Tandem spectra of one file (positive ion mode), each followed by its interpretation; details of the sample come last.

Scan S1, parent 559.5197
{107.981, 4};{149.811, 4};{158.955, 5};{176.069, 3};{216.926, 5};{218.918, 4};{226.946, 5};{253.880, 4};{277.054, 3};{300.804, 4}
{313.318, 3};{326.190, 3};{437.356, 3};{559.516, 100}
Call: Best ion formula, uncertain: C34H68N2NaO2+. This ion alone may not settle the call. Retention time: 7.0 min.

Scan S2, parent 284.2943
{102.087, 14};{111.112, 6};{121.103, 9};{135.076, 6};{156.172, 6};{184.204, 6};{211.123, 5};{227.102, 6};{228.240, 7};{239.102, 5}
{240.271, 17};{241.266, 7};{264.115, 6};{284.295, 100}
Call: Likely formula C18H37NO ([M+H]+, ion C18H38NO+). Retention time: 6.9 min.

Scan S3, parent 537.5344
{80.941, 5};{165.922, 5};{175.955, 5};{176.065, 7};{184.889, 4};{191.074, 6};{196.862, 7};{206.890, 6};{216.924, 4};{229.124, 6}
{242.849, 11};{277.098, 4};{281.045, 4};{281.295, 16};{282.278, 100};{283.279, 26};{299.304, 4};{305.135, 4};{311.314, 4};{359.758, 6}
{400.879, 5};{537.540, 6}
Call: [M+H]+ of C34H68N2O2; a weak lead is N-[2-(hexadecanoylamino)ethyl]hexadecanamide, CCCCCCCCCCCCCCCC(=O)NCCNC(=O)CCCCCCCCCCCCCCC or something close to it. Likely class: Fatty Acyls. Retention time: 7.1 min.
Assigned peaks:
- 282.278 C18H36NO+
- 281.295 C18H37N2+
Ranked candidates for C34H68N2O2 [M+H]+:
- 66% N-[2-(hexadecanoylamino)ethyl]hexadecanamide, CCCCCCCCCCCCCCCC(=O)NCCNC(=O)CCCCCCCCCCCCCCC
- 34% none of these

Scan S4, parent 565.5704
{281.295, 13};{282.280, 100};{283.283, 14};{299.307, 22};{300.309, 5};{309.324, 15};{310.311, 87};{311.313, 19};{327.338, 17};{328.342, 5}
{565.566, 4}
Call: Likely N-[2-(hexadecanoylamino)ethyl]octadecanamide, CCCCCCCCCCCCCCCCCC(=O)NCCNC(=O)CCCCCCCCCCCCCCC or a close isomer (C36H72N2O2, [M+H]+). Likely class: Fatty Acyls. Retention time: 6.8 min.
Assigned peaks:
- 565.566 C36H73N2O2+ (precursor)
- 327.338 C20H43N2O+
- 310.311 C20H40NO+
- 309.324 C20H41N2+
- 299.307 C18H39N2O+
- 282.280 C18H36NO+
- 281.295 C18H37N2+
Ranked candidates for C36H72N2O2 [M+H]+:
- 73% N-[2-(hexadecanoylamino)ethyl]octadecanamide, CCCCCCCCCCCCCCCCCC(=O)NCCNC(=O)CCCCCCCCCCCCCCC
- 27% none of these

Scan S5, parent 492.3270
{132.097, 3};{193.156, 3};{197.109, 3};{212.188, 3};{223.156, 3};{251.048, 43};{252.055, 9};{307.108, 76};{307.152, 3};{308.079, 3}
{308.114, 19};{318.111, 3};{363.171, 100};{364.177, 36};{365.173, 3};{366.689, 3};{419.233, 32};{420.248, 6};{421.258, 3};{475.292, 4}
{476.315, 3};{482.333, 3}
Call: [M+NH4]+ of C28H43O4P; best candidate, uncertain: bis(2,4-ditert-butylphenyl) hydrogen phosphate, CC(C)(C)c1ccc(OP(=O)(O)Oc2ccc(C(C)(C)C)cc2C(C)(C)C)c(C(C)(C)C)c1. Likely class: Organic phosphoric acids and derivatives. Retention time: 6.7 min.
Assigned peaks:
- 419.233 C24H36O4P+ (loss of C4H11N)
- 363.171 C20H28O4P+
- 307.108 C16H20O4P+
Ranked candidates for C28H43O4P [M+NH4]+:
- 62% bis(2,4-ditert-butylphenyl) hydrogen phosphate, CC(C)(C)c1ccc(OP(=O)(O)Oc2ccc(C(C)(C)C)cc2C(C)(C)C)c(C(C)(C)C)c1
- 4% bis(2,6-ditert-butylphenyl) hydrogen phosphate, CC(C)(C)c1cccc(C(C)(C)C)c1OP(=O)(O)Oc1c(C(C)(C)C)cccc1C(C)(C)C
- 3% bis(3,5-ditert-butylphenyl) hydrogen phosphate, CC(C)(C)c1cc(OP(=O)(O)Oc2cc(C(C)(C)C)cc(C(C)(C)C)c2)cc(C(C)(C)C)c1
- 31% none of these

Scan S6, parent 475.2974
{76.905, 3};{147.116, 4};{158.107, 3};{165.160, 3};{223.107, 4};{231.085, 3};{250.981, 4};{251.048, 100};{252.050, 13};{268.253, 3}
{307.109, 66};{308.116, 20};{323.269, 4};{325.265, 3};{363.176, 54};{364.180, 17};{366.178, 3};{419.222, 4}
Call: Likely formula C28H43O4P ([M+H]+, ion C28H44O4P+). Retention time: 6.7 min.

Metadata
Species: Staphylococcus aureus
Mass spectrometer: impact
Sample metadata: strain: D592; method: positive polarity, MS2; medium: CA-MHB; time: 3.00 h
Study: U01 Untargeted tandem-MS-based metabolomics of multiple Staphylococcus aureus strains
